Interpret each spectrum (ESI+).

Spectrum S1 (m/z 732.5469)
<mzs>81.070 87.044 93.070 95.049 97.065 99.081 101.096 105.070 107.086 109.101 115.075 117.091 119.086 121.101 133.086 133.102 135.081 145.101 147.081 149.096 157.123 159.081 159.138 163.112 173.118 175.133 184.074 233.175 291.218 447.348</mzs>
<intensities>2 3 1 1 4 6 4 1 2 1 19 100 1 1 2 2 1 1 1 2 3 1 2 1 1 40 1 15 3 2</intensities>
<ann>"" "" "" "" "" "C6H11O+" "C6H13O+" "" "" "" "C6H11O2+" "C6H13O2+" "" "" "" "" "" "" "" "" "" "" "" "" "" "C9H19O3+" "" "C12H25O4+" "" ""</ann>
Annotation: Tentatively PPG (12), CC(O)COC(C)COC(C)COC(C)COC(C)COC(C)COC(C)COC(C)COC(C)COC(C)COC(C)COC(C)CO (C36H74O13, [M+NH4]+). Estimated probability 0.68. tR 9.9 min.
Possible structures for C36H74O13 [M+NH4]+ (probability): PPG (12), CC(O)COC(C)COC(C)COC(C)COC(C)COC(C)COC(C)COC(C)COC(C)COC(C)COC(C)COC(C)CO, p=68%; OCCCOCCCOCCCOCCCOCCCOCCCOCCCOCCCOCCCOCCCOCCCOCCCO, p=5%; something else, p=27%

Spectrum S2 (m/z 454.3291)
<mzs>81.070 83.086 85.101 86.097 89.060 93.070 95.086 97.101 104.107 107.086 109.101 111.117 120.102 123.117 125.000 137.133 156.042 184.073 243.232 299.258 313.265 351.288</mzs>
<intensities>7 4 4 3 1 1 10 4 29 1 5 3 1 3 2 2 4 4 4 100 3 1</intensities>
<ann>"C6H9+" "C6H11+" "C6H13+" "" "" "" "C7H11+" "" "C5H14NO+" "" "C8H13+" "" "" "" "" "" "" "" "" "C18H35O3+ loss of C4H14NO3P" "" ""</ann>
Annotation: Likely the lipid LPC O-14:0 (C22H48NO6P, [M+H]+). A better scan would help confirm this. Estimated probability 0.73. tR 9.9 min.

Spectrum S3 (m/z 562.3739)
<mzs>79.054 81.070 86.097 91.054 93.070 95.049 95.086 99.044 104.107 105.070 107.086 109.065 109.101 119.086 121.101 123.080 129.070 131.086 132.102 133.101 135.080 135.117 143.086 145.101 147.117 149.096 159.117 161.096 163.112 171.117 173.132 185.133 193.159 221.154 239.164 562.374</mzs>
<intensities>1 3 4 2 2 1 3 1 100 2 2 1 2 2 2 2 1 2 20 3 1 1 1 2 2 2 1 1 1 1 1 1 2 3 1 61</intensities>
<ann>"" "" "C5H12N+" "" "" "" "" "" "C5H14NO+" "" "" "" "" "" "" "" "" "" "C6H14NO2+" "" "" "" "" "" "" "" "" "" "" "" "" "" "" "" "" "C32H52NO7+ (precursor)"</ann>
Annotation: Ion formula probably C32H52NO7+. Estimated probability 0.85. tR 10.0 min.

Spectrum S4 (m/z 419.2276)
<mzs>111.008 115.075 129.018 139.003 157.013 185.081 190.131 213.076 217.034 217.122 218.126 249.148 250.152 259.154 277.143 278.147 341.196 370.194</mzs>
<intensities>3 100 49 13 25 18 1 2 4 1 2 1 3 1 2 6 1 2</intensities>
<ann>"" "C6H11O2+" "C5H5O4+" "" "C6H5O5+" "C9H13O4+" "" "" "" "" "" "" "" "" "" "" "" ""</ann>
Annotation: Tentatively CCCCOC(=O)COC(=O)CC(O)(CC(=O)OCCCC)C(=O)OCCCC or a related isomer (C20H34O9, [M+H]+). Estimated probability 0.51. tR 10.0 min.

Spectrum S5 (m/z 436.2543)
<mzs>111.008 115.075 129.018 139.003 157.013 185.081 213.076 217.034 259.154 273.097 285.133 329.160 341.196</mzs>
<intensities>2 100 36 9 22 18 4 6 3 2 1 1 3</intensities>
<ann>"" "C6H11O2+" "C5H5O4+" "" "C6H5O5+" "C9H13O4+" "C10H13O5+" "C8H9O7+" "" "" "" "" ""</ann>
Annotation: Tentatively CCCCOC(=O)COC(=O)CC(O)(CC(=O)OCCCC)C(=O)OCCCC or a related isomer (C20H34O9, [M+NH4]+). Likely class: Carboxylic acids and derivatives. Estimated probability 0.52. tR 10.0 min.

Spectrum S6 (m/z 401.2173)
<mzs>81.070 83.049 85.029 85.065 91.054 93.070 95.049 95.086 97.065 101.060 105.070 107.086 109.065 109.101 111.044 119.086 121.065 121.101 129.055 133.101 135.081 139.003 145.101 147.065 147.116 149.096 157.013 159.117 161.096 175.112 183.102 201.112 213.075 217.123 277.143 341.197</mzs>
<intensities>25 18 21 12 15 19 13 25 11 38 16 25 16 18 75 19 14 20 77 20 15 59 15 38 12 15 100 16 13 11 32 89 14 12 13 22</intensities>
<ann>"C6H9+" "C5H7O+" "C4H5O2+" "C5H9O+" "C7H7+" "C7H9+" "C6H7O+" "C7H11+" "C6H9O+" "C5H9O2+" "C8H9+" "C8H11+" "C7H9O+" "C8H13+" "C6H7O2+" "C9H11+" "C8H9O+" "C9H13+" "C6H9O3+" "C10H13+" "C9H11O+" "" "C11H13+" "C6H11O4+" "C11H15+" "C10H13O+" "C6H5O5+" "C12H15+" "C11H13O+" "C12H15O+" "C10H15O3+" "C10H17O4+" "C10H13O5+ loss of C10H20O3" "C14H17O2+ loss of C6H16O6" "" ""</ann>
Annotation: Ion formula probably C20H33O8+. Estimated probability 0.84. tR 10.1 min.

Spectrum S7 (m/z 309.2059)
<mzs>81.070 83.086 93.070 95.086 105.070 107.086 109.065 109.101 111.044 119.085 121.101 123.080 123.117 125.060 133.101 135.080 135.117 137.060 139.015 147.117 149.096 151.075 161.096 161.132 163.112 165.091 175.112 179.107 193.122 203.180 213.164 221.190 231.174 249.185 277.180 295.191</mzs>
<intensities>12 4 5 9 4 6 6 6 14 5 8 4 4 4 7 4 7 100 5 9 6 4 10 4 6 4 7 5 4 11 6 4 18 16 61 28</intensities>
<ann>"C6H9+" "C6H11+" "C7H9+" "C7H11+" "C8H9+" "C8H11+" "C7H9O+" "C8H13+" "C6H7O2+ loss of C12H22O2" "C9H11+ loss of C9H18O4" "C9H13+ loss of C9H16O4" "" "" "C7H9O2+ loss of C11H20O2" "C10H13+ loss of C8H16O4" "" "C10H15+ loss of C8H14O4" "C8H9O2+ loss of C10H20O2" "" "C11H15+ loss of C7H14O4" "C10H13O+ loss of C8H16O3" "" "C11H13O+ loss of C7H16O3" "C12H17+ loss of C6H12O4" "C11H15O+ loss of C7H14O3" "" "C12H15O+ loss of C6H14O3" "C11H15O2+ loss of C7H14O2" "C12H17O2+ loss of C6H12O2" "C15H23+ loss of C3H6O4" "C16H21+ loss of C2H8O4" "C15H25O+ loss of C3H4O3" "C16H23O+ loss of C2H6O3" "C16H25O2+ loss of C2H4O2" "C17H25O3+ loss of CH4O" "C17H27O4+ loss of CH2"</ann>
Annotation: Ion C18H29O4+, likely [M+H]+ of C18H28O4; structure open. Estimated probability 0.80. tR 10.1 min.

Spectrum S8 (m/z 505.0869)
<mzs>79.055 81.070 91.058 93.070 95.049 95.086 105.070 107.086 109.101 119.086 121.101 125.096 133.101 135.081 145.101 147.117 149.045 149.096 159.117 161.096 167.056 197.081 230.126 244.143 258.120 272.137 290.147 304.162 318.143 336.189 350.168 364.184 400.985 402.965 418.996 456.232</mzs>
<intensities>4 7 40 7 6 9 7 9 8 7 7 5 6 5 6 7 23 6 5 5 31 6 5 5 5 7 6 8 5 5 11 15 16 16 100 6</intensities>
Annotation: Low-mass fragments fit 159.117 C12H15+, 149.096 C10H13O+, 147.117 C11H15+, 135.081 C9H11O+, 133.101 C10H13+, 121.101 C9H13+, 119.086 C9H11+, 109.101 C8H13+, 107.086 C8H11+, 105.070 C8H9+, 95.086 C7H11+, 95.049 C6H7O+, 93.070 C7H9+, 81.070 C6H9+. tR 10.1 min.

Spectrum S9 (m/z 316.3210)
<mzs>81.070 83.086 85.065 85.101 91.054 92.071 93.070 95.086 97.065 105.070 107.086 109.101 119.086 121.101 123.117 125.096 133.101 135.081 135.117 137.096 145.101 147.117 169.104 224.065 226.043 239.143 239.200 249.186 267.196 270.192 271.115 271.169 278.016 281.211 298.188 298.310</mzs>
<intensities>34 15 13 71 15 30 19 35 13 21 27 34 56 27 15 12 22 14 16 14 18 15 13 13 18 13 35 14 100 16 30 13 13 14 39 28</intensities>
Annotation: Precursor loses H2O to 298.310. Low-mass fragments fit 109.101 C8H13+, 107.086 C8H11+, 105.070 C8H9+, 97.065 C6H9O+, 95.086 C7H11+, 93.070 C7H9+, 92.071 C3H10NO2+, 91.054 C7H7+, 85.101 C6H13+, 85.065 C5H9O+, 83.086 C6H11+, 81.070 C6H9+. tR 10.2 min.

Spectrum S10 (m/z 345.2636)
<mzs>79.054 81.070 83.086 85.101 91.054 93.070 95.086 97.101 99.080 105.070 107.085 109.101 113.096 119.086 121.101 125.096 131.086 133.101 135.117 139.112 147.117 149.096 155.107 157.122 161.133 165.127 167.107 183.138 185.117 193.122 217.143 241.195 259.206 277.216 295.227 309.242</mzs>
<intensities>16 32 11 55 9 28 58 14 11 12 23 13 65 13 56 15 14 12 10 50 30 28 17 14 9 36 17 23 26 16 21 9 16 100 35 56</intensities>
<ann>"C6H7+" "C6H9+" "C6H11+" "C6H13+" "C7H7+" "C7H9+" "C7H11+" "C7H13+" "C6H11O+" "C8H9+" "C8H11+" "C8H13+" "C7H13O+" "C9H11+" "C9H13+" "C8H13O+" "C10H11+" "C10H13+" "C10H15+" "C9H15O+" "C11H15+ loss of C8H22O5" "C10H13O+ loss of C9H24O4" "C9H15O2+ loss of C10H22O3" "C9H17O2+ loss of C10H20O3" "C12H17+ loss of C7H20O5" "C11H17O+ loss of C8H20O4" "C10H15O2+ loss of C9H22O3" "C11H19O2+ loss of C8H18O3" "C10H17O3+ loss of C9H20O2" "" "C11H21O4+ loss of C8H16O" "C18H25+ loss of CH12O5" "C18H27O+ loss of CH10O4" "C18H29O2+ loss of CH8O3" "C18H31O3+ loss of CH6O2" "C19H33O3+ loss of 2 H2O"</ann>
Annotation: Tentatively the lipid FA 18:1;O3 methyl ester (C19H36O5, [M+H]+). Estimated probability 0.54. tR 10.2 min.

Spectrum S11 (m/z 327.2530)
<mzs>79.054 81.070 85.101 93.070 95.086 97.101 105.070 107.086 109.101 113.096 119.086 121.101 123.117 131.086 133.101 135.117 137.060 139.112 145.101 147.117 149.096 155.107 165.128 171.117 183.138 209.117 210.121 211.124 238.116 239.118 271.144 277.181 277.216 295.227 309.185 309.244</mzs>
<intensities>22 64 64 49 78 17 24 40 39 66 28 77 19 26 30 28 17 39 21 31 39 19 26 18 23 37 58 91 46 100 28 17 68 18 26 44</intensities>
<ann>"C6H7+" "C6H9+" "C6H13+" "C7H9+" "C7H11+" "C7H13+" "C8H9+" "C8H11+" "C8H13+" "C7H13O+" "C9H11+" "C9H13+" "C9H15+" "C10H11+ loss of C9H24O4" "C10H13+ loss of C9H22O4" "C10H15+ loss of C9H20O4" "C8H9O2+ loss of C11H26O2" "C9H15O+ loss of C10H20O3" "C11H13+ loss of C8H22O4" "C11H15+ loss of C8H20O4" "C10H13O+ loss of C9H22O3" "C9H15O2+ loss of C10H20O2" "C11H17O+ loss of C8H18O3" "C13H15+ loss of C6H20O4" "C11H19O2+ loss of C8H16O2" "" "" "" "" "" "" "" "C18H29O2+ loss of CH6O2" "C18H31O3+ loss of CH4O" "" ""</ann>
Annotation: Ion C19H35O4+, likely [M+H]+ of C19H34O4; structure open. Estimated probability 0.79. tR 10.2 min.

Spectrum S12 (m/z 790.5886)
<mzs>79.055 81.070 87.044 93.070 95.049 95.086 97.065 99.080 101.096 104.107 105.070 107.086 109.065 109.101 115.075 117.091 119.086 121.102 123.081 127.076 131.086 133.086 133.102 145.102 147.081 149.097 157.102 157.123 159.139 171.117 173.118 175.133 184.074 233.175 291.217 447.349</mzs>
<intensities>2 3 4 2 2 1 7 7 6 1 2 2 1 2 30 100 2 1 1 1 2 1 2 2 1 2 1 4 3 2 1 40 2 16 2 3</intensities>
<ann>"" "" "C4H7O2+" "" "" "" "C6H9O+" "C6H11O+" "C6H13O+" "" "" "" "" "" "C6H11O2+" "C6H13O2+" "" "" "" "" "" "" "" "" "" "" "" "C9H17O2+" "" "" "" "C9H19O3+" "" "C12H25O4+" "" ""</ann>
Annotation: [M+NH4]+ of C39H80O14, probably CC(O)COC(C)COC(C)COC(C)COC(C)COC(C)COC(C)COC(C)COC(C)COC(C)COC(C)COC(C)COC(C)CO. Likely class: Organooxygen compounds. Estimated probability 0.75. tR 10.2 min.
Possible structures for C39H80O14 [M+NH4]+ (probability): CC(O)COC(C)COC(C)COC(C)COC(C)COC(C)COC(C)COC(C)COC(C)COC(C)COC(C)COC(C)COC(C)CO, p=75%; something else, p=25%

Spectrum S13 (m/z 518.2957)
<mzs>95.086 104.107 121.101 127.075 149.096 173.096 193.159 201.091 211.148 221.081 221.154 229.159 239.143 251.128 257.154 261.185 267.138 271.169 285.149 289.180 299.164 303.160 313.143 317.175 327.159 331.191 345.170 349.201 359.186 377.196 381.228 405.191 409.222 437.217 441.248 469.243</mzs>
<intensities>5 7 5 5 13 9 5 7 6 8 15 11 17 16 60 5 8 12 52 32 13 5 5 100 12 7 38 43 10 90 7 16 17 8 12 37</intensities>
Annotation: The ion is C25H44NO10+. A better scan would help confirm this. Much of the strong signal is not assigned to this ion. tR 10.3 min.

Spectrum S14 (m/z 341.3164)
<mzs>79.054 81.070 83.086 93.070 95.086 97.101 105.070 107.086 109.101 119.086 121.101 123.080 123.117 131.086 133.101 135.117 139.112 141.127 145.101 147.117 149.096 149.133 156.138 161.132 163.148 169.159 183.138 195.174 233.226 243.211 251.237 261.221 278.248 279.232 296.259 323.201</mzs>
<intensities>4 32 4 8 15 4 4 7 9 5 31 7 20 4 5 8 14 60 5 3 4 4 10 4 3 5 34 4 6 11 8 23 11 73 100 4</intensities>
<ann>"C6H7+" "C6H9+" "" "C7H9+" "C7H11+" "" "C8H9+" "C8H11+" "C8H13+" "C9H11+" "C9H13+" "C8H11O+" "C9H15+" "C10H11+" "C10H13+" "C10H15+" "C9H15O+" "C9H17O+" "C11H13+ loss of C9H28N2O2" "" "C10H13O+ loss of C10H28N2O" "" "C9H18NO+ loss of C11H23NO" "" "" "C11H21O+ loss of C9H20N2O" "C11H19O2+ loss of C9H22N2" "C13H23O+ loss of C7H18N2O" "C17H29+ loss of C3H12N2O2" "" "C17H31O+ loss of C3H10N2O" "" "C18H32NO+ loss of C2H9NO" "" "C18H34NO2+ loss of C2H7N" ""</ann>
Annotation: Ion formula probably C20H41N2O2+. This ion alone may not settle the call. Estimated probability 0.57. tR 10.3 min.

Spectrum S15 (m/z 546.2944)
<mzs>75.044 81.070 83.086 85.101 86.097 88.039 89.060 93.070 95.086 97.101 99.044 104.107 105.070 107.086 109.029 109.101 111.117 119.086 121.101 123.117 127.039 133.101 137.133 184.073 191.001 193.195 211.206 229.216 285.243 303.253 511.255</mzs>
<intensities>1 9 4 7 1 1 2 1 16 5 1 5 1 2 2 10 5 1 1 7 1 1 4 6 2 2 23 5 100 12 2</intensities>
<ann>"" "C6H9+" "" "C6H13+" "" "" "" "" "C7H11+" "C7H13+" "" "" "" "" "" "C8H13+" "C8H15+" "" "" "C9H15+" "" "" "" "" "" "" "C14H27O+" "C14H29O2+" "C17H33O3+" "C17H35O4+" ""</ann>
Annotation: Tentatively the lipid SQMG 14:0 (C23H44O11S, [M+NH4]+). Estimated probability 0.67. tR 10.4 min.

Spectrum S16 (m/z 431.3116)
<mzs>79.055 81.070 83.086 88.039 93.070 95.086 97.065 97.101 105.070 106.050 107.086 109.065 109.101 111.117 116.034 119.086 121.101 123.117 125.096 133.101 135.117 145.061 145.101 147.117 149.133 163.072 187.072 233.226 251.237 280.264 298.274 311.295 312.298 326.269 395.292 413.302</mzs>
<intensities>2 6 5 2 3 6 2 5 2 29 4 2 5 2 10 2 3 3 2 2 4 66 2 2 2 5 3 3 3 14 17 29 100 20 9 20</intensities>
<ann>"" "C6H9+" "C6H11+" "" "" "C7H11+" "" "C7H13+" "" "C3H8NO3+" "" "" "C8H13+" "" "C4H6NO3+" "" "" "" "" "" "" "C5H9N2O3+" "" "" "" "C5H11N2O4+" "" "" "" "C18H34NO+ loss of C4H9NO5" "C18H36NO2+ loss of C4H7NO4" "C20H39O2+ loss of C2H4N2O4" "" "C19H36NO3+ loss of C3H7NO3" "C22H39N2O4+ loss of 2 H2O" "C22H41N2O5+ loss of H2O"</ann>
Annotation: Ion C22H43N2O6+, likely [M+H]+ of C22H42N2O6; structure open. Likely class: Carboxylic acids and derivatives. Estimated probability 1.00. tR 10.4 min.
Possible structures for C22H42N2O6 [M+H]+ (probability): N-3-hydroxy-13-methyl-hexadecanoyl glycyl-serine, CC(C)CCCCCCCCCCCC(O)CC(=O)NCC(=O)NC(CO)C(=O)O, p=12%; CCCCCCCCCCCCCCC(O)CC(=O)NCC(=O)NC(CO)C(=O)O (in silico), p=5%; something else, p=83%

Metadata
Source given for the study: environmental samples
MS platform: Q Exactive
Study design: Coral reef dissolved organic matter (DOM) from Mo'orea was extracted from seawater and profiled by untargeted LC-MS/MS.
Setting: coral reef, Mo'orea
Material: seawater DOM (PPL extract)
Method: Q Exactive LC-MS/MS, PPL extract
Data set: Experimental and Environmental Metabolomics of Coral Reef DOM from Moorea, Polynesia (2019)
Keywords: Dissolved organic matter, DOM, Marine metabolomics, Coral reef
